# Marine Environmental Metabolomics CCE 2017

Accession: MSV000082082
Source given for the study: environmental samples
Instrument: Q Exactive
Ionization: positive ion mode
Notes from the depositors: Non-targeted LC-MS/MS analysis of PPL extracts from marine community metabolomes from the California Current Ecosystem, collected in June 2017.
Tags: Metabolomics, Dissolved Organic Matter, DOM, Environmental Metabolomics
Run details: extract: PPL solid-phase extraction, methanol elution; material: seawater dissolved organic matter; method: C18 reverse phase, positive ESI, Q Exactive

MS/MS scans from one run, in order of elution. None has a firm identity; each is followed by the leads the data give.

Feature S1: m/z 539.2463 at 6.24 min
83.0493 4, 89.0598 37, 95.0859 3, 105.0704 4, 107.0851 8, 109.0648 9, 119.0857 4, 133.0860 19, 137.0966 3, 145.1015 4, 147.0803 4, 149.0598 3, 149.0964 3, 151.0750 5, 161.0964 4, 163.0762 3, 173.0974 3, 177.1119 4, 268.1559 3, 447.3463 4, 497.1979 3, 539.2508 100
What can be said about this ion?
Small ions: 149.0964 C10H13O+, 137.0966 C9H13O+, 133.0860 C6H13O3+, 119.0857 C9H11+, 109.0648 C7H9O+, 107.0851 C8H11+, 105.0704 C8H9+, 95.0859 C7H11+, 89.0598 C4H9O2+, 83.0493 C5H7O+.

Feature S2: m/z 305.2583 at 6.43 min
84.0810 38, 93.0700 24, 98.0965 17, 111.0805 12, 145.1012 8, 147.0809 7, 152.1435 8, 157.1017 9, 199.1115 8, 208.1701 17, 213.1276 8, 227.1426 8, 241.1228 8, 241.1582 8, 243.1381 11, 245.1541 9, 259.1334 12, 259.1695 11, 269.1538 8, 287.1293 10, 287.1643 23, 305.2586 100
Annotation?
Small ions: 152.1435 C10H18N+, 111.0805 C7H11O+, 98.0965 C6H12N+, 93.0700 C7H9+, 84.0810 C5H10N+.

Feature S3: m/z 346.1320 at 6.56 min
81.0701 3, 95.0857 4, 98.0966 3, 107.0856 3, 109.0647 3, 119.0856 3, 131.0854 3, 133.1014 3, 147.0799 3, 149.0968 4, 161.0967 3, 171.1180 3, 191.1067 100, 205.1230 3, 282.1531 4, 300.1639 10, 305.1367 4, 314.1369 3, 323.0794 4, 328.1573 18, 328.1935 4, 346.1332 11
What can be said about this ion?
No annotation.

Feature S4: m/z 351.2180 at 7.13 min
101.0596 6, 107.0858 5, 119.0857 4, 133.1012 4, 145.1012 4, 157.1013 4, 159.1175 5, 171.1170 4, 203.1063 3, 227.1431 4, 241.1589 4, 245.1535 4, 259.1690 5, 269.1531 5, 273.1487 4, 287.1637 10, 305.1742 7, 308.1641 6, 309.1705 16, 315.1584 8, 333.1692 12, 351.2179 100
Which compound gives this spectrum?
Small ions: 171.1170 C13H15+, 159.1175 C12H15+, 133.1012 C10H13+, 119.0857 C9H11+, 107.0858 C8H11+, 101.0596 C5H9O2+.

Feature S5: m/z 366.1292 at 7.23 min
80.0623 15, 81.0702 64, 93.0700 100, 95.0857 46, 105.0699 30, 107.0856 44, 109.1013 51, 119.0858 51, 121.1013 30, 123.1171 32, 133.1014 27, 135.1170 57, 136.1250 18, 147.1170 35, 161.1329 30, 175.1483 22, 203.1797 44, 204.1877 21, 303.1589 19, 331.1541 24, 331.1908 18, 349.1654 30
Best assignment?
Small ions: 161.1329 C12H17+, 147.1170 C11H15+, 135.1170 C10H15+, 133.1014 C10H13+, 123.1171 C9H15+, 121.1013 C9H13+, 119.0858 C9H11+, 109.1013 C8H13+, 107.0856 C8H11+, 105.0699 C8H9+, 95.0857 C7H11+, 93.0700 C7H9+, 81.0702 C6H9+.

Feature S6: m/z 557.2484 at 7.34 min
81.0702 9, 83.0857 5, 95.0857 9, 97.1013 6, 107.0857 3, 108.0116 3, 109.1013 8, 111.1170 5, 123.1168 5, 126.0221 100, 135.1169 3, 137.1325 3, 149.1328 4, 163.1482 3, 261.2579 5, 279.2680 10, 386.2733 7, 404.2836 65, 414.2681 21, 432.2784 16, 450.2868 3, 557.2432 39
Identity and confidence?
Small ions: 111.1170 C8H15+, 109.1013 C8H13+, 97.1013 C7H13+, 95.0857 C7H11+, 83.0857 C6H11+, 81.0702 C6H9+.

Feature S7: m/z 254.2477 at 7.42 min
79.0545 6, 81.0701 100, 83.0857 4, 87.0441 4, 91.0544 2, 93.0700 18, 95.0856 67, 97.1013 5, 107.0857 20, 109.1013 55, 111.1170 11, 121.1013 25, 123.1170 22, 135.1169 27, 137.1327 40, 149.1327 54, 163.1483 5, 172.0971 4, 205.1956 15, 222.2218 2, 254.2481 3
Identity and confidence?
Small ions: 137.1327 C10H17+, 123.1170 C9H15+, 111.1170 C8H15+, 109.1013 C8H13+, 95.0856 C7H11+, 81.0701 C6H9+.

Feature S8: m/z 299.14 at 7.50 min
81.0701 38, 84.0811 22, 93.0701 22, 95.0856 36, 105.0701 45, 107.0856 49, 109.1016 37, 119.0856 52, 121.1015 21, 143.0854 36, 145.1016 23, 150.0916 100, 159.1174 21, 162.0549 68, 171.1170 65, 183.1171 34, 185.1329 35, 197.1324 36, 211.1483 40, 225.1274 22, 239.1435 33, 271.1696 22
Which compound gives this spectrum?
Small ions: 171.1170 C13H15+, 159.1174 C12H15+, 150.0916 C9H12NO+, 143.0854 C11H11+, 121.1015 C9H13+, 119.0856 C9H11+, 109.1016 C8H13+, 107.0856 C8H11+, 105.0701 C8H9+, 95.0856 C7H11+, 93.0701 C7H9+, 84.0811 C5H10N+, 81.0701 C6H9+.

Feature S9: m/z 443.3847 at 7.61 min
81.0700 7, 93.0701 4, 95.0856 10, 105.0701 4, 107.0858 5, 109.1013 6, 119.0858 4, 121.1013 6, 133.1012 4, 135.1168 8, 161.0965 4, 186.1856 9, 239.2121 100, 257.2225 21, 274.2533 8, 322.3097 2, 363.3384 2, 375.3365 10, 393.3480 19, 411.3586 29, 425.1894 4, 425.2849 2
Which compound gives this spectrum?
Small ions: 135.1168 C10H15+, 121.1013 C9H13+, 109.1013 C8H13+, 95.0856 C7H11+, 81.0700 C6H9+.

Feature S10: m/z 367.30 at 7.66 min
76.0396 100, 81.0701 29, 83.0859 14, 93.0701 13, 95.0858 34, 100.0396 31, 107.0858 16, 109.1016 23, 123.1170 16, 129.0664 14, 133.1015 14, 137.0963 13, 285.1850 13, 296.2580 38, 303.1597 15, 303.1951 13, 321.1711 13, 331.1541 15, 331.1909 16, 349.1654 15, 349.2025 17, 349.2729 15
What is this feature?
Small ions: 137.0963 C9H13O+, 133.1015 C10H13+, 129.0664 C5H9N2O2+, 123.1170 C9H15+, 109.1016 C8H13+, 107.0858 C8H11+, 100.0396 C4H6NO2+, 95.0858 C7H11+, 93.0701 C7H9+, 83.0859 C6H11+, 81.0701 C6H9+, 76.0396 C2H6NO2+.

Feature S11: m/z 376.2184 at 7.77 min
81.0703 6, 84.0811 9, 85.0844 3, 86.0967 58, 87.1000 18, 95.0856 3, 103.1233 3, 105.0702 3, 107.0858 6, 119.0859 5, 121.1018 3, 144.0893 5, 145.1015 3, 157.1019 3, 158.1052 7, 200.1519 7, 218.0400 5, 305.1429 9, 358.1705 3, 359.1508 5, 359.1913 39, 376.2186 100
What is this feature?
Small ions: 121.1018 C9H13+, 119.0859 C9H11+, 107.0858 C8H11+, 86.0967 C5H12N+, 84.0811 C5H10N+, 81.0703 C6H9+.

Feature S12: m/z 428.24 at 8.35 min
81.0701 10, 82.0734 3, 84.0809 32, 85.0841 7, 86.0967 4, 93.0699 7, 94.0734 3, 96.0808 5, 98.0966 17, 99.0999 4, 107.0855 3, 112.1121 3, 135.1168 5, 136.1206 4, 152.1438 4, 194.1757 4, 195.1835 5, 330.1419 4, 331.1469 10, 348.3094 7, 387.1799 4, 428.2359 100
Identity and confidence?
Small ions: 152.1438 C10H18N+, 135.1168 C10H15+, 112.1121 C7H14N+, 107.0855 C8H11+, 98.0966 C6H12N+, 96.0808 C6H10N+, 93.0699 C7H9+, 86.0967 C5H12N+, 84.0809 C5H10N+, 81.0701 C6H9+.

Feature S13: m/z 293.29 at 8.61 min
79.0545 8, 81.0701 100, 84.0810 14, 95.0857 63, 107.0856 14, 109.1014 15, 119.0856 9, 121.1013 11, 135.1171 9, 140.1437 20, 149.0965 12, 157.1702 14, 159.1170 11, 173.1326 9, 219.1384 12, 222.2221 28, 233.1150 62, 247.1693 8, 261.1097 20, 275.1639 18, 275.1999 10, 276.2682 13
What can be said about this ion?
Small ions: 84.0810 C5H10N+, 81.0701 C6H9+, 79.0545 C6H7+.

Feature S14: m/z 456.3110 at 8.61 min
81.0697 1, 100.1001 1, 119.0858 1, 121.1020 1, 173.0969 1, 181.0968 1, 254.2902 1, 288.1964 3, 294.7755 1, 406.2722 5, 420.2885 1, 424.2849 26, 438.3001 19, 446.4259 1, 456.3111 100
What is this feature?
Unassigned.

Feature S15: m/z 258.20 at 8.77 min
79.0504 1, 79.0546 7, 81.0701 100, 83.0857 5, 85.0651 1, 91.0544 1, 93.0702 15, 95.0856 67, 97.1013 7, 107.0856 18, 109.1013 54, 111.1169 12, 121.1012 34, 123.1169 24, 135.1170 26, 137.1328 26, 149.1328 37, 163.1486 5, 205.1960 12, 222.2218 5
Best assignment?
Small ions: 137.1328 C10H17+, 123.1169 C9H15+, 111.1169 C8H15+, 109.1013 C8H13+, 97.1013 C7H13+, 95.0856 C7H11+, 81.0701 C6H9+.

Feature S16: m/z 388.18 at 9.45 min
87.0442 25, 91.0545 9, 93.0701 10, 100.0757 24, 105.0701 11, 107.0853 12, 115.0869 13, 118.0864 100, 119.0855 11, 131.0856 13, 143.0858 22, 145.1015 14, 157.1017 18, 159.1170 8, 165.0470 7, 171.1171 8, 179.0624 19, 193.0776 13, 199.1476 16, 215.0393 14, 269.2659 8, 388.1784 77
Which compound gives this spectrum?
Small ions: 171.1171 C13H15+, 159.1170 C12H15+, 143.0858 C11H11+, 131.0856 C10H11+, 119.0855 C9H11+, 118.0864 C5H12NO2+, 115.0869 C5H11N2O+, 107.0853 C8H11+, 105.0701 C8H9+, 100.0757 C5H10NO+, 93.0701 C7H9+, 91.0545 C7H7+, 87.0442 C4H7O2+.

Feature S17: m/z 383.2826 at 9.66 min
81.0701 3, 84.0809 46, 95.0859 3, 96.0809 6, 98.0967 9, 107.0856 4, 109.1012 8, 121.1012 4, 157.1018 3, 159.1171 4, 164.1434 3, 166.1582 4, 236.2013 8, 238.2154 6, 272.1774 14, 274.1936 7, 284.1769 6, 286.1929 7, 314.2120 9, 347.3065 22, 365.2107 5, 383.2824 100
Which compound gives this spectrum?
Small ions: 164.1434 C11H18N+, 159.1171 C12H15+, 121.1012 C9H13+, 109.1012 C8H13+, 107.0856 C8H11+, 98.0967 C6H12N+, 96.0809 C6H10N+, 95.0859 C7H11+, 84.0809 C5H10N+, 81.0701 C6H9+.

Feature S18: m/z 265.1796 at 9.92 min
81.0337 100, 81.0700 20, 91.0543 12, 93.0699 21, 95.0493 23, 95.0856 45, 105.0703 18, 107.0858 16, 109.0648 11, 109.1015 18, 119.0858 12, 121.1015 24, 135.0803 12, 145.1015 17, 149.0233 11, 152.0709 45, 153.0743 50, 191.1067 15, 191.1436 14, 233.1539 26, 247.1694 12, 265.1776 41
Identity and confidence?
Small ions: 135.0803 C9H11O+, 121.1015 C9H13+, 119.0858 C9H11+, 109.1015 C8H13+, 109.0648 C7H9O+, 107.0858 C8H11+, 105.0703 C8H9+, 95.0856 C7H11+, 95.0493 C6H7O+, 93.0699 C7H9+, 91.0543 C7H7+, 81.0700 C6H9+, 81.0337 C5H5O+.

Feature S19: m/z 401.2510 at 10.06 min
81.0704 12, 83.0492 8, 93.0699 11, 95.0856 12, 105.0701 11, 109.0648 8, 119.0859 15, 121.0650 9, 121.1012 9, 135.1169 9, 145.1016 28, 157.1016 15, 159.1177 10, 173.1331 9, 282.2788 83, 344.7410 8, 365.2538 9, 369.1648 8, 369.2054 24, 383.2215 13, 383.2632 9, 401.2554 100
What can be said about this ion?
Small ions: 173.1331 C13H17+, 135.1169 C10H15+, 121.1012 C9H13+, 121.0650 C8H9O+, 119.0859 C9H11+, 109.0648 C7H9O+, 105.0701 C8H9+, 95.0856 C7H11+, 93.0699 C7H9+, 83.0492 C5H7O+, 81.0704 C6H9+.

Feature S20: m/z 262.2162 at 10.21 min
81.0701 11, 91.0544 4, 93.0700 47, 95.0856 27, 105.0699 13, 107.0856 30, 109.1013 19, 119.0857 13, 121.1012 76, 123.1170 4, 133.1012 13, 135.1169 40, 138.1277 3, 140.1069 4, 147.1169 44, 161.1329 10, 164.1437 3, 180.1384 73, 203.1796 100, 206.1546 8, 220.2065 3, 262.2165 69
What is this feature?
Small ions: 161.1329 C12H17+, 147.1169 C11H15+, 135.1169 C10H15+, 133.1012 C10H13+, 121.1012 C9H13+, 119.0857 C9H11+, 109.1013 C8H13+, 107.0856 C8H11+, 105.0699 C8H9+, 95.0856 C7H11+, 93.0700 C7H9+, 81.0701 C6H9+.
